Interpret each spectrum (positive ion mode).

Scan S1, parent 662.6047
strong (>30%): 662.605 [C40H81NNaO4+ (precursor)] 495.266 341.305 [C21H41O3+]
medium (5-30%): 551.328 361.272 287.236 [C20H31O+] 269.226 [C20H29+] 203.179 [C15H23+] 109.101 [C8H13+] 95.086 [C7H11+] 85.101 [C6H13+] 81.070 [C6H9+] 71.086 [C5H11+] 57.070 [C4H9+]
What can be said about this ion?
Tentatively the lipid Cer 40:0;O3 (C40H81NO4, [M+Na]+). Another ion of the same compound would help confirm this. The spectrum may be mixed. tR 1316 s. Energy setting: 27.5.

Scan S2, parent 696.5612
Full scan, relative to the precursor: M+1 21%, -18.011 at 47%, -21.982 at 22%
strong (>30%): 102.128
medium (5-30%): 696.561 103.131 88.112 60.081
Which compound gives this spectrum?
By mass alone: 102.128 C6H16N+, 88.112 C5H14N+, 60.081 C3H10N+. Tentative formulas, best first: C37H78NO10+ (score 0.76, explains 72%). tR 1319 s. Energy setting: 27.5.

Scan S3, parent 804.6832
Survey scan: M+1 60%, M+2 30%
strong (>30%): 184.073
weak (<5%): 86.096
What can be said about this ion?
Likely the lipid PC O-38:0 (C46H94NO7P, [M+H]+). tR 1322 s. Energy setting: 27.5.

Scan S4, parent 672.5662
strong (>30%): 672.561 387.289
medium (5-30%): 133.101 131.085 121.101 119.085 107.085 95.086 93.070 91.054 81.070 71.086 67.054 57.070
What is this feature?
Tentative formulas, best first: C41H74N3O4+ (score 0.65, explains 100%). If C41H74N3O4+: peaks explained: 387.289 C25H39O3+, 133.101 C10H13+, 131.085 C10H11+, 121.101 C9H13+, 119.085 C9H11+, 107.085 C8H11+, 95.086 C7H11+, 93.070 C7H9+, 91.054 C7H7+, 81.070 C6H9+, 71.086 C5H11+, 67.054 C5H7+, 57.070 C4H9+. The spectrum may be mixed. tR 1323 s. Energy setting: 27.5.

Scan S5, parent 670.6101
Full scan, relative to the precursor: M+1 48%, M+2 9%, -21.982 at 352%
strong (>30%): 670.610 [C42H81NNaO3+ (precursor)]
weak (<5%): 606.617 [C40H80NO2+ (C2HNaO lost)] 339.290 [C21H39O3+] 102.128 [C6H16N+] 95.086 [C7H11+] 74.097 [C4H12N+]
Best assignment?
Tentatively the lipid Cer 42:2;O2 (C42H81NO3, [M+Na]+). Another ion of the same compound would help confirm this. tR 1328 s. Energy setting: 27.5.

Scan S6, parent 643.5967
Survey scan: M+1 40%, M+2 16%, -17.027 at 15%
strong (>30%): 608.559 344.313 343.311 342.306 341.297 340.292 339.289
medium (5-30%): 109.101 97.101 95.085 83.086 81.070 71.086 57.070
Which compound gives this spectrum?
Mass differences fit H2O + NH3 to 608.559. By mass alone: 109.101 C8H13+, 97.101 C7H13+, 95.085 C7H11+, 83.086 C6H11+, 81.070 C6H9+, 71.086 C5H11+, 57.070 C4H9+. tR 1328 s. Energy setting: 27.5.

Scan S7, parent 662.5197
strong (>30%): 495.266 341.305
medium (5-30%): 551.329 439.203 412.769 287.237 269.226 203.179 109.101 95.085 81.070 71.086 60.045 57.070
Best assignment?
By mass alone: 109.101 C8H13+, 95.085 C7H11+, 81.070 C6H9+, 71.086 C5H11+, 60.045 C2H6NO+, 57.070 C4H9+. The spectrum may be mixed. tR 1328 s. Energy setting: 27.5.

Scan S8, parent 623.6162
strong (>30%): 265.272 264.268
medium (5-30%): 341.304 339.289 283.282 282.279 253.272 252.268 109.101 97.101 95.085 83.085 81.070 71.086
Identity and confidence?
Lipid Cer 40:1;O2 (C40H79NO3, [M+H]+); chains and positions are not fixed. The selected precursor is its M+1 isotope peak. The spectrum may be mixed. tR 1330 s. Energy setting: 27.5.

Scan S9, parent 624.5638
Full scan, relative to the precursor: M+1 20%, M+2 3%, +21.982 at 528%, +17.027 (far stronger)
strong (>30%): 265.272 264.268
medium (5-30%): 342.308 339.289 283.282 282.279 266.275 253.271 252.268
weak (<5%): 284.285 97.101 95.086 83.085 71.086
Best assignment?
Ion formula C39H75O5+; adduct and structure open. The selected precursor is its M+1 isotope peak. tR 1331 s. Energy setting: 27.5.

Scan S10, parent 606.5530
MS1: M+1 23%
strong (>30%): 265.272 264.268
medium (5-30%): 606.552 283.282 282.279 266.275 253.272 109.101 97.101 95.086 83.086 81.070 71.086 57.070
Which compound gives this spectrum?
Ion formula C39H73O4+; adduct and structure open. The selected precursor is its M+1 isotope peak. tR 1332 s. Energy setting: 27.5.

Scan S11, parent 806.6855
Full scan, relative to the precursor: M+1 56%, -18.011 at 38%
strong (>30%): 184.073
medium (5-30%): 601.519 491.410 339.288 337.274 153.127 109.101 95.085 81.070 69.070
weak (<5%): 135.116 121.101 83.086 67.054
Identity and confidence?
By mass alone: 153.127 C10H17O+, 109.101 C8H13+, 95.085 C7H11+, 81.070 C6H9+, 69.070 C5H9+. tR 1334 s. Energy setting: 27.5.

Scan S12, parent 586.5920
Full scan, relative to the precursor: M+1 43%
strong (>30%): 264.268 [C18H34N+]
medium (5-30%): 313.273
Best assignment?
Ion C40H76NO+, likely [M+H-2H2O]+ of C40H79NO3; structure open. Class: Sphingolipids. tR 1335 s. Energy setting: 27.5.

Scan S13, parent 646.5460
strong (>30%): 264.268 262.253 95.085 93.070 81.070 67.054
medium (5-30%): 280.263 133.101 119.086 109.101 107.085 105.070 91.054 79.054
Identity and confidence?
Ion formula C39H74NaO5+; adduct and structure open. The selected precursor is its M+1 isotope peak. The spectrum may be mixed. tR 1338 s. Energy setting: 27.5.

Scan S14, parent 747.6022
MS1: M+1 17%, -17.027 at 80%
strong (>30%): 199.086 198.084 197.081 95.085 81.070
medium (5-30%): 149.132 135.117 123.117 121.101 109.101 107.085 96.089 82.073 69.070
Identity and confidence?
By mass alone: 149.132 C11H17+, 135.117 C10H15+, 123.117 C9H15+, 121.101 C9H13+, 109.101 C8H13+, 107.085 C8H11+, 95.085 C7H11+, 81.070 C6H9+, 69.070 C5H9+. Tentative formulas, best first: C41H84N2O7P+ (score 0.12, explains 82%). tR 1341 s. Energy setting: 27.5.

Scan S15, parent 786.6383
strong (>30%): 184.073 60.081 [C3H10N+]
medium (5-30%): 59.061
weak (<5%): 86.096 60.056
Best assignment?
Best ion formula, uncertain: C45H89NO7P+. The spectrum may be mixed. tR 1342 s. Energy setting: 27.5.

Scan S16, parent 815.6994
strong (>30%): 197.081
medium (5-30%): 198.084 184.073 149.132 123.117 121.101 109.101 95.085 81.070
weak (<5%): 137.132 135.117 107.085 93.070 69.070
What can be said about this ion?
Best ion formula, uncertain: C47H96N2O6P+. tR 1344 s. Energy setting: 27.5.

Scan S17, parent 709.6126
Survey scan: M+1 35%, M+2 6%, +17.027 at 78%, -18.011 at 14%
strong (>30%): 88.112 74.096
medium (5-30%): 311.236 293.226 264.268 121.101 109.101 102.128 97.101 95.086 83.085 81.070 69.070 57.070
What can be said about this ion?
Best ion formula, uncertain: C43H82NO6+. The selected precursor is its M+1 isotope peak. tR 1347 s. Energy setting: 27.5.

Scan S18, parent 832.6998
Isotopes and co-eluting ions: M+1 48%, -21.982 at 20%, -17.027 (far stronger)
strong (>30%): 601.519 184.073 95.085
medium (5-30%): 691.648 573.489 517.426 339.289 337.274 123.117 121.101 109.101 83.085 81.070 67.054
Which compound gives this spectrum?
By mass alone: 123.117 C9H15+, 121.101 C9H13+, 109.101 C8H13+, 95.085 C7H11+, 83.085 C6H11+, 81.070 C6H9+, 67.054 C5H7+. tR 1347 s. Energy setting: 27.5.

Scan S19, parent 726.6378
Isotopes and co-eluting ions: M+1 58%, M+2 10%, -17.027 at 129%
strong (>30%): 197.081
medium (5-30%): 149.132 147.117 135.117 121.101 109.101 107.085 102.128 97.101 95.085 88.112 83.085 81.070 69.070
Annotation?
Tentative formulas, best first: C47H84NO4+ (score 0.86, explains 100%). If C47H84NO4+: fragment formulas: 197.081 C10H13O4+, 149.132 C11H17+, 147.117 C11H15+, 135.117 C10H15+, 121.101 C9H13+, 109.101 C8H13+, 107.085 C8H11+, 97.101 C7H13+, 95.085 C7H11+, 83.085 C6H11+, 81.070 C6H9+, 69.070 C5H9+. tR 1347 s. Energy setting: 27.5.

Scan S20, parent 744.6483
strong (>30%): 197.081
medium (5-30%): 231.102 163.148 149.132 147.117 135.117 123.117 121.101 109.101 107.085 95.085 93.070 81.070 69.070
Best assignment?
Tentative formulas, best first: C47H86NO5+ (score 0.92, explains 100%). The first would be C47H82O5 as [M+NH4]+. If C47H86NO5+: fragment formulas: 231.102 C14H15O3+, 197.081 C10H13O4+, 163.148 C12H19+, 149.132 C11H17+, 147.117 C11H15+, 135.117 C10H15+, 123.117 C9H15+, 121.101 C9H13+, 109.101 C8H13+, 107.085 C8H11+, 95.085 C7H11+, 93.070 C7H9+, 81.070 C6H9+, 69.070 C5H9+. The spectrum may be mixed. tR 1348 s. Energy setting: 27.5.

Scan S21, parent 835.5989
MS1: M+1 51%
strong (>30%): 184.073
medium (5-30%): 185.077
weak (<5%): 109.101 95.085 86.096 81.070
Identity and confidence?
Likely the lipid PC 40:6 (C48H84NO8P, [M+H]+). The selected precursor is its M+1 isotope peak. tR 1348 s. Energy setting: 27.5.

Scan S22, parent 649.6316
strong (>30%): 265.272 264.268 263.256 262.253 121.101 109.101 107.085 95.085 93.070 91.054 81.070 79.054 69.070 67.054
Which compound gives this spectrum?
Lipid Cer 42:2;O2 (C42H81NO3, [M+H]+); chains and positions are not fixed. The selected precursor is its M+1 isotope peak. The spectrum may be mixed. tR 1349 s. Energy setting: 27.5.

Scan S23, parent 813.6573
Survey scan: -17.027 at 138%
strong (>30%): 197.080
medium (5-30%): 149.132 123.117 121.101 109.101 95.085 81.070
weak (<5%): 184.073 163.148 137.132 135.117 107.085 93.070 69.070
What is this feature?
By mass alone: 149.132 C11H17+, 123.117 C9H15+, 121.101 C9H13+, 109.101 C8H13+, 95.085 C7H11+, 81.070 C6H9+. tR 1349 s. Energy setting: 27.5.

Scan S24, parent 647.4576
strong (>30%): 647.451 [C42H64O3P+ (precursor)] 133.101 [C10H13+] 131.085 [C10H11+] 119.085 [C9H11+] 109.101 [C8H13+] 107.085 [C8H11+] 105.070 [C8H9+] 95.085 [C7H11+] 93.070 [C7H9+] 91.054 [C7H7+] 81.070 [C6H9+] 79.054 [C6H7+] 67.054 [C5H7+]
medium (5-30%): 117.070 [C9H9+]
Best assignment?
Best ion formula, uncertain: C42H64O3P+. This spectrum alone may not be enough to confirm it. The spectrum may be mixed. tR 1350 s. Energy setting: 27.5.
Structure candidates for C42H63O3P [M+H]+, most likely first: Irgafos 168, CC(C)(C)c1ccc(OP(Oc2ccc(C(C)(C)C)cc2C(C)(C)C)Oc2ccc(C(C)(C)C)cc2C(C)(C)C)c(C(C)(C)C)c1, p=0.27; tris(3,5-ditert-butylphenyl) phosphite, CC(C)(C)c1cc(OP(Oc2cc(C(C)(C)C)cc(C(C)(C)C)c2)Oc2cc(C(C)(C)C)cc(C(C)(C)C)c2)cc(C(C)(C)C)c1, p=0.04; none of these, p=0.69

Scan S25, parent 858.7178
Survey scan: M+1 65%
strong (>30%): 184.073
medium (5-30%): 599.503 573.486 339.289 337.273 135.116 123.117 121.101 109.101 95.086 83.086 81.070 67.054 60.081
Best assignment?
By mass alone: 135.116 C10H15+, 123.117 C9H15+, 121.101 C9H13+, 109.101 C8H13+, 95.086 C7H11+, 83.086 C6H11+, 81.070 C6H9+, 67.054 C5H7+, 60.081 C3H10N+. tR 1351 s. Energy setting: 27.5.

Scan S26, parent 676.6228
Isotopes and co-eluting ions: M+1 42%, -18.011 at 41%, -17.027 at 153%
strong (>30%): 389.304 315.268 [C22H35O+] 297.257 [C22H33+] 203.179 [C15H23+] 133.101 [C10H13+] 121.101 [C9H13+] 109.101 [C8H13+] 95.086 [C7H11+] 85.101 [C6H13+] 81.070 [C6H9+] 75.044 [C3H7O2+] 71.086 [C5H11+] 67.054 [C5H7+] 57.070 [C4H9+]
Identity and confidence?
Ion formula C43H82NO4+; adduct and structure open. tR 1353 s. Energy setting: 27.5.

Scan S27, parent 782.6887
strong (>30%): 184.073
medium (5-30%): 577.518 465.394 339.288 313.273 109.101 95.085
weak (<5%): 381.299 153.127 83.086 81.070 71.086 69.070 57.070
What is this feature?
By mass alone: 109.101 C8H13+, 95.085 C7H11+. The spectrum may be mixed. tR 1357 s. Energy setting: 27.5.

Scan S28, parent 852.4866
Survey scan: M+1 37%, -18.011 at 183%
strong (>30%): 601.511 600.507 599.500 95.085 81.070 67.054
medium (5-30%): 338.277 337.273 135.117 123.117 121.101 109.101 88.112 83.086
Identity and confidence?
By mass alone: 135.117 C10H15+, 123.117 C9H15+, 121.101 C9H13+, 109.101 C8H13+, 95.085 C7H11+, 88.112 C5H14N+, 83.086 C6H11+, 81.070 C6H9+, 67.054 C5H7+. tR 1357 s. Energy setting: 27.5.

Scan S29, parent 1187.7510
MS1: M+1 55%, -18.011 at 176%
strong (>30%): 599.504 337.273 [C21H37O3+] 95.085 [C7H11+] 81.070 [C6H9+]
medium (5-30%): 600.506 263.235 123.117 [C9H15+] 121.101 [C9H13+] 109.101 [C8H13+] 107.085 [C8H11+] 93.070 [C7H9+] 83.085 [C6H11+] 69.070 [C5H9+] 67.054 [C5H7+]
Which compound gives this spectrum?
Best ion formula, uncertain: C63H113O16P2+. tR 1357 s. Energy setting: 27.5.

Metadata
Acquired on: Thermo Q Exactive Orbitrap
Run details: method: positive mode; run type: pooled QC; sample source: Heart; genotype: WT; material: Heart; chromatography: Reversed phase; Imtakt Cadenza CD-C18 (150 x 2.1mm, 3um)
Study: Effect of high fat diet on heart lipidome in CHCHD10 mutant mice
